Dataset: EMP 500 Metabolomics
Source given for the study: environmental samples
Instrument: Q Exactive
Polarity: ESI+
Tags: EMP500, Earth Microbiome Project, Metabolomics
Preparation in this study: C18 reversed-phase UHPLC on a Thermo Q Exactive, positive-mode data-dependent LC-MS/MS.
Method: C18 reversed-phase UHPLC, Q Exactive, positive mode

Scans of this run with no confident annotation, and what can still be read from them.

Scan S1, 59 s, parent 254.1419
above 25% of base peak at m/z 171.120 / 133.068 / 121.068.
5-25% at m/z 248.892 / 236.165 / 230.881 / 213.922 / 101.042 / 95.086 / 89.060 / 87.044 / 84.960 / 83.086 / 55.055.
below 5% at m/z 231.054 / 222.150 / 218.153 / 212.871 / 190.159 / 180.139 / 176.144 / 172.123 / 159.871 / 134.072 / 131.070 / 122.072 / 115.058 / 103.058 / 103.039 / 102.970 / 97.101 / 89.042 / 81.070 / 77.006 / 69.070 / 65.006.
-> Fragments with one fitting formula: 95.086 C7H11+, 89.060 C4H9O2+, 83.086 C6H11+, 55.055 C4H7+. Candidate ion formulas, none certain: C10H24NO4S+ 0.21.

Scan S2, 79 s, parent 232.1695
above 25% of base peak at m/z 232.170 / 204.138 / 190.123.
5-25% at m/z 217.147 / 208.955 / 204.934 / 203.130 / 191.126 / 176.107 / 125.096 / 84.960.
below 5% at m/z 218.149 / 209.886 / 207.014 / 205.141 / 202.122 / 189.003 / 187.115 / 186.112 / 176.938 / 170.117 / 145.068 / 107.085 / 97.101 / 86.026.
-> C15H22NO+; most likely C15H21NO as [M+H]+. No structure assigned. Estimated probability 0.83.
Assigned peaks: 107.085: C8H11+ (loss of C7H11NO) | 125.096: C8H13O+ (loss of C7H9N) | 176.107: C11H14NO+ (loss of C4H8) | 190.123: C12H16NO+ (loss of C3H6) | 203.130: C13H17NO+• | 204.138: C13H18NO+ (loss of C2H4) | 217.147: C14H19NO+• | 232.170: C15H22NO+ (precursor)

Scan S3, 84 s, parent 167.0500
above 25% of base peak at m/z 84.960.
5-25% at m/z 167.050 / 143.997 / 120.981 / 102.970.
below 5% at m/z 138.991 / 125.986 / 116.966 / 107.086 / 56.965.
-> Likely calcium adduct ion: CaC6H11N2O+. Estimated probability 0.64.
